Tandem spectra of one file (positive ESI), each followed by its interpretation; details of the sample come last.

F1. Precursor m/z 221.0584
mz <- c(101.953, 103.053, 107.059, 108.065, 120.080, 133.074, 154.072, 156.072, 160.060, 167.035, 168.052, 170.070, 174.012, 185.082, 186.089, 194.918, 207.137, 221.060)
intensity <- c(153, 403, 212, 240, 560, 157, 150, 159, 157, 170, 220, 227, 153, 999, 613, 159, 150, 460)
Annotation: Ion C10H10ClN4+, likely [M+H]+ of C10H9ClN4; structure open. Much of the strong signal is not assigned to this ion. Retention 0.7 min.

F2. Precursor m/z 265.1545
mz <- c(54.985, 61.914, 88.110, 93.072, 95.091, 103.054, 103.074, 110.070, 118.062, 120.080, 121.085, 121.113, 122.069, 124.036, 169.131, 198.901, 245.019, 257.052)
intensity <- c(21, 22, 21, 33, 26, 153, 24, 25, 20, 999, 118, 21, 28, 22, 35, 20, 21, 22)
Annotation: Tentatively Phenylalanylvaline, CC(C)C(NC(=O)C(N)Cc1ccccc1)C(=O)O or a related isomer (C14H20N2O3, [M+H]+). Likely class: Carboxylic acids and derivatives. Estimated probability 0.64. Retention 1.6 min.
Assigned peaks: m/z 103.054 C8H7+ (loss of C6H14N2O3); m/z 120.080 C8H10N+ (loss of C6H11NO3)
Possible structures for C14H20N2O3 [M+H]+ (probability): Phenylalanylvaline, CC(C)C(NC(=O)C(N)Cc1ccccc1)C(=O)O: 0.64; not listed: 0.36

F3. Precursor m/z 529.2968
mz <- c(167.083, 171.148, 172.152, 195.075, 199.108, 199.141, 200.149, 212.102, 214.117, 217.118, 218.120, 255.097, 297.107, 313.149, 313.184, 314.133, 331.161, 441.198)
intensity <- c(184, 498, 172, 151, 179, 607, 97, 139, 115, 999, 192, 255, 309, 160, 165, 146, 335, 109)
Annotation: Ion C23H41N6O8+, likely [M+H]+ of C23H40N6O8; structure open. Likely class: Polypeptides. Estimated probability 0.89. Retention 0.9 min.
Assigned peaks: m/z 167.083 C8H11N2O2+; m/z 195.075 C9H11N2O3+; m/z 199.108 C9H15N2O3+; m/z 212.102 C9H14N3O3+; m/z 297.107 C13H17N2O6+; m/z 313.149 C13H21N4O5+; m/z 314.133 C13H20N3O6+; m/z 331.161 C13H23N4O6+ (loss of C10H18N2O2); m/z 441.198 C19H29N4O8+ (loss of C4H12N2)
Possible structures for C23H40N6O8 [M+H]+ (probability): CC(C)C(N)C(=O)NC(C(=O)NC(CC(N)=O)C(=O)N1CCCC1C(=O)NC(C(=O)O)C(C)O)C(C)C (in silico): 0.14; not listed: 0.86

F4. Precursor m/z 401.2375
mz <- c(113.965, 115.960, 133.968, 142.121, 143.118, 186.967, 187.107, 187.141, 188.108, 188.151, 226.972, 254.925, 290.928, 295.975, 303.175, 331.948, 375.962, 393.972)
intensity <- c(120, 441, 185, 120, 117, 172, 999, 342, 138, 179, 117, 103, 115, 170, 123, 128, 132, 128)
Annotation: Tentative composition C18H33N4O6+. A better scan would help confirm this. Much of the strong signal is not assigned to this ion. Retention 1.4 min.

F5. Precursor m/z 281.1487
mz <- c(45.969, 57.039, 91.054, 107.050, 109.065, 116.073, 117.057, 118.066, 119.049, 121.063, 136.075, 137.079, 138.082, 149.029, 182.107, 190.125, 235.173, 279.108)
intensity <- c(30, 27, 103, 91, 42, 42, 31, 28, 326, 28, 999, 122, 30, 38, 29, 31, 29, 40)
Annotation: Tentatively Tyrosyl-Valine, CC(C)C(NC(=O)C(N)Cc1ccc(O)cc1)C(=O)O or a related isomer (C14H20N2O4, [M+H]+). Likely class: Carboxylic acids and derivatives. Estimated probability 0.50. Retention 0.7 min.
Assigned peaks: m/z 91.054 C7H7+ (loss of C7H14N2O4); m/z 107.050 C7H7O+ (loss of C7H14N2O3); m/z 109.065 C7H9O+ (loss of C7H12N2O3); m/z 119.049 C8H7O+ (loss of C6H14N2O3); m/z 136.075 C8H10NO+ (loss of C6H11NO3)
Possible structures for C14H20N2O4 [M+H]+ (probability): Tyrosyl-Valine, CC(C)C(NC(=O)C(N)Cc1ccc(O)cc1)C(=O)O: 0.50; Val-Tyr, CC(C)C(N)C(=O)NC(Cc1ccc(O)cc1)C(=O)O: 0.04; not listed: 0.46

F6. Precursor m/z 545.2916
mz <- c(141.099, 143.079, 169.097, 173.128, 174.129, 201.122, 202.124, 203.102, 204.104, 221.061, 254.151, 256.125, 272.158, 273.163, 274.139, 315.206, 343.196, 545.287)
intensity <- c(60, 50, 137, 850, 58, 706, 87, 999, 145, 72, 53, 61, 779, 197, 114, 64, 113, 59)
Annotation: Ion C23H41N6O9+, likely [M+H]+ of C23H40N6O9; structure open. Likely class: Polypeptides. Estimated probability 0.82. Retention 0.7 min.
Assigned peaks: m/z 169.097 C8H13N2O2+; m/z 173.128 C8H17N2O2+; m/z 201.122 C9H17N2O3+; m/z 221.061 C15H9O2+; m/z 256.125 C6H18N5O6+; m/z 272.158 C7H22N5O6+; m/z 274.139 C11H20N3O5+; m/z 315.206 C19H27N2O2+; m/z 545.287 C23H41N6O9+ precursor
Possible structures for C23H40N6O9 [M+H]+ (probability): CC(NC(=O)C(NC(=O)C(N)C(C)O)C(C)C)C(=O)NC(C)C(=O)N1CCCC1C(=O)NC(CO)C(=O)O: 0.46; not listed: 0.54

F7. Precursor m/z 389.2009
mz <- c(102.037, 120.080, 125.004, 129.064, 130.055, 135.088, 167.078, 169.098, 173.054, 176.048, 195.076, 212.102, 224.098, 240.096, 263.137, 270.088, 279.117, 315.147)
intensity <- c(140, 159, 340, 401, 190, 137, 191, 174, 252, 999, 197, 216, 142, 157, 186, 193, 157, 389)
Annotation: By mass alone: 173.054 C6H9N2O4+. No formula scored well. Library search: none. Retention 1.0 min.

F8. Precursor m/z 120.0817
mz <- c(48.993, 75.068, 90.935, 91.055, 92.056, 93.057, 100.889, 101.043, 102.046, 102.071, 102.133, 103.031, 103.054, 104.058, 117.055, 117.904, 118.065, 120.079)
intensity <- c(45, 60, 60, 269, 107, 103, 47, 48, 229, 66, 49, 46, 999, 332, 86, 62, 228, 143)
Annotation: By mass alone: 118.065 C8H8N+, 103.054 C8H7+, 91.055 C7H7+. No formula scored well. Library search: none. Retention 0.6 min.

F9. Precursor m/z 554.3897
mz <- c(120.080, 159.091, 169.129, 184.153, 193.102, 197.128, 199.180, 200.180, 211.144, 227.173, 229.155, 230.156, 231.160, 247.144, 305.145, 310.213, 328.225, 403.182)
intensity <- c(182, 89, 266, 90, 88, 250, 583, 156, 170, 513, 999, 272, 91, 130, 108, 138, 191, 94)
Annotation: Tentative composition C28H52N5O6+. Estimated probability 0.52. Retention 2.9 min.
Assigned peaks: m/z 120.080 C8H10N+; m/z 159.091 C10H11N2+; m/z 193.102 C15H13+; m/z 197.128 C10H17N2O2+; m/z 199.180 C11H23N2O+; m/z 211.144 C11H19N2O2+; m/z 229.155 C11H21N2O3+; m/z 247.144 C14H19N2O2+; m/z 305.145 C11H21N4O6+; m/z 310.213 C16H28N3O3+

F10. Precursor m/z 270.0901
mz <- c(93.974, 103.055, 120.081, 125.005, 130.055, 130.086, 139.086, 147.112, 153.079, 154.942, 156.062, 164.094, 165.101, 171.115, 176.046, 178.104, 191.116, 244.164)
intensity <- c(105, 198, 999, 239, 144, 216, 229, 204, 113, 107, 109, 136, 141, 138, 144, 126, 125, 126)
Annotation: By mass alone: 120.081 C8H10N+, 103.055 C8H7+. Ranked ion formulas (unconfirmed): C11H16N3O3S+, score 0.44. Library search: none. Retention 0.8 min.

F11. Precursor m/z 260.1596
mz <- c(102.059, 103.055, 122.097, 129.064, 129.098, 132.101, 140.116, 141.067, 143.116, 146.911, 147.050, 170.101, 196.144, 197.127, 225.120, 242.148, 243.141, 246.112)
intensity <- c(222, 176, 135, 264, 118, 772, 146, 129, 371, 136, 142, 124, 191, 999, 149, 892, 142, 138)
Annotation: Ion C11H22N3O4+, likely [M+H]+ of C11H21N3O4; structure open. Retention 0.7 min.

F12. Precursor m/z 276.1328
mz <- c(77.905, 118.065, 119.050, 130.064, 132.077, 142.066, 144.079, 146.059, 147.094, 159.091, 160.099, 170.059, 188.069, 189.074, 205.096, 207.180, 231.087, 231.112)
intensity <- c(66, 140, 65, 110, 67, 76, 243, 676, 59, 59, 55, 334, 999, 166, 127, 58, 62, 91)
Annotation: Tentatively Alanyl-tryptophan, CC(N)C(=O)NC(Cc1c[nH]c2ccccc12)C(=O)O or a related isomer (C14H17N3O3, [M+H]+). Likely class: Carboxylic acids and derivatives. Estimated probability 0.68. Retention 2.0 min.
Assigned peaks: m/z 118.065 C8H8N+ (loss of C6H10N2O3); m/z 130.064 C9H8N+ (loss of C5H10N2O3); m/z 132.077 C4H10N3O2+ (loss of C10H8O); m/z 142.066 C10H8N+ (loss of C4H10N2O3); m/z 146.059 C9H8NO+ (loss of C5H10N2O2); m/z 159.091 C10H11N2+ (loss of C4H7NO3); m/z 170.059 C11H8NO+ (loss of C3H10N2O2); m/z 188.069 C11H10NO2+ (loss of C3H8N2O); m/z 205.096 C11H13N2O2+ (loss of C3H5NO); m/z 231.112 C13H15N2O2+ (loss of CH3NO)
Possible structures for C14H17N3O3 [M+H]+ (probability): Alanyl-tryptophan, CC(N)C(=O)NC(Cc1c[nH]c2ccccc12)C(=O)O: 0.68; not listed: 0.32

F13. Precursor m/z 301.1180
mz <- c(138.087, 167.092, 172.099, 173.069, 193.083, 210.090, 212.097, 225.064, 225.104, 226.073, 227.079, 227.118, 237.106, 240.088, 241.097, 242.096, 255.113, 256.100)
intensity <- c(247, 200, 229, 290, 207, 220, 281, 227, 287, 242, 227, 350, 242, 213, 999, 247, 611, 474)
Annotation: Ion C16H17N2O4+, likely [M+H]+ of C16H16N2O4; structure open. Retention 3.0 min.

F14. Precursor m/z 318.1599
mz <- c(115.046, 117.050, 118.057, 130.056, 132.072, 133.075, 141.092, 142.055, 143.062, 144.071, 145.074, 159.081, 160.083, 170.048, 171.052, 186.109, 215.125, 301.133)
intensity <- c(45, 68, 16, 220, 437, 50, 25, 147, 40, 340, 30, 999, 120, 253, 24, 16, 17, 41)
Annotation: No formula scored well. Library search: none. Retention 2.7 min.

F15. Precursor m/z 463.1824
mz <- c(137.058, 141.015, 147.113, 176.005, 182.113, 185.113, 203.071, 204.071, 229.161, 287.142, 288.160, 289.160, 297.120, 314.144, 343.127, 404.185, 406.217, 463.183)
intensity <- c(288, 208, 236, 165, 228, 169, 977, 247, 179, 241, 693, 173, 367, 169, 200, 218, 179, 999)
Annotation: [M+Na]+ of C24H28N2O6, probably Diferuloyl putrescine, COc1cc(C=CC(=O)NCCCCNC(=O)C=Cc2ccc(O)c(OC)c2)ccc1O. Likely class: Cinnamic acids and derivatives. This ion alone may not settle the call. Estimated probability 0.77. Retention 3.1 min.
Assigned peaks: m/z 137.058 C6H10NaO2+; m/z 147.113 C6H15N2O2+; m/z 176.005 C4H4N2O6+•; m/z 203.071 C12H11O3+; m/z 288.160 C17H22NO3+ (loss of C7H6NNaO3); m/z 297.120 C15H18N2NaO3+ (loss of C9H10O3); m/z 404.185 C23H27NNaO4+ (loss of CHNO2); m/z 463.183 C24H28N2NaO6+ precursor

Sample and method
Organism: Homo sapiens
MS platform: maXis
Preparation in this study: C18 reversed-phase LC-MS/MS, positive polarity, maXis instrument.
Sample: material: stool; clinical group: inflammatory bowel disease; method: C18 LC-MS/MS, positive mode, maXis
Study: IBD Biobank Stool Samples - C18-LC-MS/MS Positive Polarity
Repository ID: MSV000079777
